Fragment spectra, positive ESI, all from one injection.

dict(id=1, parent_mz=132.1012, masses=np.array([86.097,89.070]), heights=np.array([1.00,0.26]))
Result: C6H14NO2+; most likely C6H13NO2 as [M+H]+. No structure assigned. Class: Carboxylic acids and derivatives. Confidence 0.99. Retention time: 18 s. Collision energy 20.
Chance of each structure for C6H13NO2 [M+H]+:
  Leucine, CC(C)CC(N)C(=O)O 13%
  Isoleucine, CCC(C)C(N)C(=O)O 7%
  none of these 80%
Fragment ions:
  86.097: C5H12N+ (loss of CH2O2)

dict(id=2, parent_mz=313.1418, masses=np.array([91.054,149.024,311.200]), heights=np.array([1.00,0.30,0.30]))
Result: [M+H]+ of C19H20O4; probably Benzyl butyl phthalate, CCCCOC(=O)c1ccccc1C(=O)OCc1ccccc1 or a near isomer. Class: Benzene and substituted derivatives. This scan alone may not settle the call. Confidence 0.83. Retention time: 24 s. Collision energy 20.
Chance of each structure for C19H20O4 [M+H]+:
  Benzyl butyl phthalate, CCCCOC(=O)c1ccccc1C(=O)OCc1ccccc1 83%
  none of these 17%
Fragment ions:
  91.054: C7H7+
  149.024: C8H5O3+ (loss of C11H16O)

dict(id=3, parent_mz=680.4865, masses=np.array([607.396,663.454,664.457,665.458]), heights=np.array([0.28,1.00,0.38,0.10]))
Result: Best ion formula, uncertain: C42H67NO4P+. Confidence 0.67. Retention time: 25 s. Collision energy 20.
Fragment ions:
  607.396: C38H56O4P+ (loss of C4H11N)
  663.454: C42H64O4P+ (loss of NH3)

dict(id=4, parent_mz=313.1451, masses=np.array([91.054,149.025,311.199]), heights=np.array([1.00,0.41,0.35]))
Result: [M+H]+ of C19H20O4; probably Benzyl butyl phthalate, CCCCOC(=O)c1ccccc1C(=O)OCc1ccccc1 or a near isomer. Class: Benzene and substituted derivatives. Confidence 0.84. Retention time: 30 s. Collision energy 20.
Chance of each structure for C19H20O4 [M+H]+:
  Benzyl butyl phthalate, CCCCOC(=O)c1ccccc1C(=O)OCc1ccccc1 45%
  none of these 55%
Fragment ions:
  91.054: C7H7+
  149.025: C8H5O3+ (loss of C11H16O)

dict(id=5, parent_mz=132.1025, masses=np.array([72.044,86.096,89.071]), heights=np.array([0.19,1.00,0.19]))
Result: C6H14NO2+; most likely C6H13NO2 as [M+H]+. No structure assigned. Class: Carboxylic acids and derivatives. Confidence 0.87. Retention time: 32 s. Collision energy 20.
Fragment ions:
  72.044: C3H6NO+ (loss of C3H8O)
  86.096: C5H12N+ (loss of CH2O2)

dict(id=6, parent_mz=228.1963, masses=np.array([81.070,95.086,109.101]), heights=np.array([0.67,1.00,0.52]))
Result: Composition C13H26NO2+; not identified further. Confidence 0.99. Retention time: 34 s. Collision energy 20.
Fragment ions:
  81.070: C6H9+ (loss of C7H17NO2)
  95.086: C7H11+ (loss of C6H15NO2)
  109.101: C8H13+ (loss of C5H13NO2)

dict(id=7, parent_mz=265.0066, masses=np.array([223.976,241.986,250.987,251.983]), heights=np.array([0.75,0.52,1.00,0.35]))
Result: Reads as inorganic or metal-containing ion. Confidence 0.80. Retention time: 36 s. Collision energy 20.

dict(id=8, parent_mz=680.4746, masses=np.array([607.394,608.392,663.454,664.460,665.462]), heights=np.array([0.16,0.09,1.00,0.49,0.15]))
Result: Tentative formulas, best first: C35H70NO9S+ (score 0.14, explains 100%). Losses from the precursor: NH3 to 663.454. Retention time: 40 s. Collision energy 20.

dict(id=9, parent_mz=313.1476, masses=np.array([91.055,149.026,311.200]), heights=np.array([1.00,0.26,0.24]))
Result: [M+H]+ of C19H20O4; probably Benzyl butyl phthalate, CCCCOC(=O)c1ccccc1C(=O)OCc1ccccc1 or a near isomer. Class: Benzene and substituted derivatives. Confidence 0.84. Retention time: 43 s. Collision energy 20.
Chance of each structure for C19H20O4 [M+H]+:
  Benzyl butyl phthalate, CCCCOC(=O)c1ccccc1C(=O)OCc1ccccc1 45%
  none of these 55%
Fragment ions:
  91.055: C7H7+

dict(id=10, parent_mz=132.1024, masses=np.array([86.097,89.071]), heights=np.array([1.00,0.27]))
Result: C6H14NO2+; most likely C6H13NO2 as [M+H]+. No structure assigned. Class: Carboxylic acids and derivatives. Confidence 0.99. Retention time: 49 s. Collision energy 20.
Chance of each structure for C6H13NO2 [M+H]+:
  Leucine, CC(C)CC(N)C(=O)O 14%
  Isoleucine, CCC(C)C(N)C(=O)O 8%
  none of these 78%
Fragment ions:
  86.097: C5H12N+ (loss of CH2O2)

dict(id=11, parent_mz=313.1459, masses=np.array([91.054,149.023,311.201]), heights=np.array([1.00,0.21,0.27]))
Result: [M+H]+ of C19H20O4; probably Benzyl butyl phthalate, CCCCOC(=O)c1ccccc1C(=O)OCc1ccccc1 or a near isomer. Class: Benzene and substituted derivatives. Confidence 0.84. Retention time: 54 s. Collision energy 20.
Chance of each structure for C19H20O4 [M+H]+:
  Benzyl butyl phthalate, CCCCOC(=O)c1ccccc1C(=O)OCc1ccccc1 45%
  none of these 55%
Fragment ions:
  91.054: C7H7+
  149.023: C8H5O3+ (loss of C11H16O)

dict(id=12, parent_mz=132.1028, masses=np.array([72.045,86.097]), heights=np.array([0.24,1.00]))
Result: C6H14NO2+; most likely C6H13NO2 as [M+H]+. No structure assigned. This scan alone may not settle the call. Confidence 0.81. Retention time: 57 s. Collision energy 20.
Fragment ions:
  72.045: C3H6NO+ (loss of C3H8O)
  86.097: C5H12N+ (loss of CH2O2)

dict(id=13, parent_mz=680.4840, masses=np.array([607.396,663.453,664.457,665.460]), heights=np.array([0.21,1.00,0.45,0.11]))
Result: Best ion formula, uncertain: C42H67NO4P+. Confidence 0.67. Retention time: 57 s. Collision energy 20.
Fragment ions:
  607.396: C38H56O4P+ (loss of C4H11N)
  663.453: C42H64O4P+ (loss of NH3)

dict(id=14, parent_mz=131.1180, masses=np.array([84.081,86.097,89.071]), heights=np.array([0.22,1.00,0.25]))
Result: C6H15N2O+; most likely C6H14N2O as [M+H]+. No structure assigned. Confidence 0.89. Retention time: 59 s. Collision energy 20.
Fragment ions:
  84.081: C5H10N+ (loss of CH5NO)
  86.097: C5H12N+ (loss of CH3NO)
  89.071: C3H9N2O+ (loss of C3H6)

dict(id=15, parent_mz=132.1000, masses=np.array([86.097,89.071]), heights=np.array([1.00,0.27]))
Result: C6H14NO2+; most likely C6H13NO2 as [M+H]+. No structure assigned. Class: Carboxylic acids and derivatives. Confidence 0.99. Retention time: 68 s. Collision energy 20.
Chance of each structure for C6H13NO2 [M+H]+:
  Leucine, CC(C)CC(N)C(=O)O 13%
  Isoleucine, CCC(C)C(N)C(=O)O 7%
  none of these 80%
Fragment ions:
  86.097: C5H12N+ (loss of CH2O2)

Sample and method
Sample origin: Homo sapiens
Mass spectrometer: Bruker Impact II QqTOF
Study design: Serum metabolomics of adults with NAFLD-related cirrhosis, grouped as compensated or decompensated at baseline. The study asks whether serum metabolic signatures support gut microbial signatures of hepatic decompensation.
Preparation in this study: Serum extracted with methanol and methyl tert-butyl ether, polar phase reconstituted in acetonitrile/water; HILIC (SeQuant ZIC-pHILIC) LC-MS/MS on Bruker Impact II QqTOF, data-dependent acquisition, positive mode.
Run details: method: HILIC; SeQuant ZIC-pHILIC Column; Bruker Impact II QqTOF; clinical group: compensated NAFLD-related cirrhosis; material: serum; chromatography: HILIC; SeQuant ZIC-pHILIC Column
Dataset: Cirrhosis-related metabolomics study
Accession: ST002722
